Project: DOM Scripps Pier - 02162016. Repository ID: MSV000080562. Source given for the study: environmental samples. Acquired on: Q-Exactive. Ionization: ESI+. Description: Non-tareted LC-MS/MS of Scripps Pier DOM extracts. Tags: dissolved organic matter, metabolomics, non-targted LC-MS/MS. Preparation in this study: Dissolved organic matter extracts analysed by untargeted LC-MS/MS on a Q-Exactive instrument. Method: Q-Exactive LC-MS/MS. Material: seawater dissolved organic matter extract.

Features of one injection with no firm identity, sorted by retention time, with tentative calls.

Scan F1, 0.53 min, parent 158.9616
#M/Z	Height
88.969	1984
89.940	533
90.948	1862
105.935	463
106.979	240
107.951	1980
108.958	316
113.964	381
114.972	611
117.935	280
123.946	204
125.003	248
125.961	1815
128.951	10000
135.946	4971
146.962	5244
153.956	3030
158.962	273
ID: Likely inorganic or metal-containing ion.

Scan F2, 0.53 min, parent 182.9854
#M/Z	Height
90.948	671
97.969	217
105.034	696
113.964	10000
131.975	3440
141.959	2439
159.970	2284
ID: Likely inorganic or metal-containing ion.

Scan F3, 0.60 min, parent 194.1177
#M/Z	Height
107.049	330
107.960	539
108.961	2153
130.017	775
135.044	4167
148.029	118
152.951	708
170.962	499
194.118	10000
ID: Ion formula C11H16NO2+; adduct and structure open.

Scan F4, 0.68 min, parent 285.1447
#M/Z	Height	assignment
102.128	786	C6H16N+
138.055	101	C7H8NO2+
138.092	73	C8H12NO+
178.087	66	C10H12NO2+
195.113	108	C10H15N2O2+ (C3H6O3 lost)
197.092	1169	C9H13N2O3+ (C4H8O2 lost)
224.116	477	C11H16N2O3+•
225.124	538	C11H17N2O3+ from *N=C1CC(O)(CO)CC(NC=CC)=C1OC
226.131	323	C11H18N2O3+•
239.103	818	C11H15N2O4+ (C2H6O lost)
239.140	575	C12H19N2O3+ (CH2O2 lost)
249.124	91	C13H17N2O3+ (2 H2O lost)
252.111	875	C12H16N2O4+•
253.118	139	C12H17N2O4+ (CH4O lost)
267.099	101
267.135	157	C13H19N2O4+ (H2O lost)
270.121	1501	C12H18N2O5+•
285.145	10000	C13H21N2O5+ (precursor)
ID: [M+H]+ of C13H20N2O5, probably Palythene, CC=CNC1=C(OC)C(=NCC(=O)O)CC(O)(CO)C1. Likely class: Carboxylic acids and derivatives.
Structure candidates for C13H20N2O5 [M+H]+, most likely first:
- Palythene, CC=CNC1=C(OC)C(=NCC(=O)O)CC(O)(CO)C1, p=76%
- other, p=24%

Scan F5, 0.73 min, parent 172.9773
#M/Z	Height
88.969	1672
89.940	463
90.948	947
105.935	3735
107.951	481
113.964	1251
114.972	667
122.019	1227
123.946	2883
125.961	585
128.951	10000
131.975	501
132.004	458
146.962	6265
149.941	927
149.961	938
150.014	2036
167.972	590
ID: Likely inorganic or metal-containing ion.

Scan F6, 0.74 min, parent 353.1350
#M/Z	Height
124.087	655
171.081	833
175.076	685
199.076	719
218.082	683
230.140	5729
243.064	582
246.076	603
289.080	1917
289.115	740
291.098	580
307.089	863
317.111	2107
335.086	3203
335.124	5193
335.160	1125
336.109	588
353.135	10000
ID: Ion formula probably C16H21N2O7+. The call may need more than this one scan.

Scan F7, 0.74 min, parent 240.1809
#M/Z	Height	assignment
89.060	3494	C4H9O2+
103.039	233
107.070	332
133.086	2146
150.091	239
177.112	432	C8H17O4+ (C2H9NO lost)
178.086	308
180.138	665
184.969	220
190.046	245
194.081	376
195.123	10000	C8H19O5+ (C2H7N lost)
204.104	265
208.133	427
222.076	1238
222.113	453
222.149	1045
223.109	290
ID: Ion formula probably C10H26NO5+. A better scan would help confirm this.

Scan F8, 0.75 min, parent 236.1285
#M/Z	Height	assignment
76.110	138
78.008	154
83.906	149
86.874	178
126.055	178	C6H8NO2+
146.081	191	C6H12NO3+ (C7H6 lost)
159.065	175
177.055	2939	C10H9O3+ (C3H9N lost)
190.086	242	C11H12NO2+ (C2H6O lost)
202.222	149
212.964	182
217.795	146
218.082	232
218.118	897	C13H16NO2+ (H2O lost)
236.128	10000	C13H18NO3+ (precursor)
ID: Ion C13H18NO3+, likely [M+H]+ of C13H17NO3; structure open.
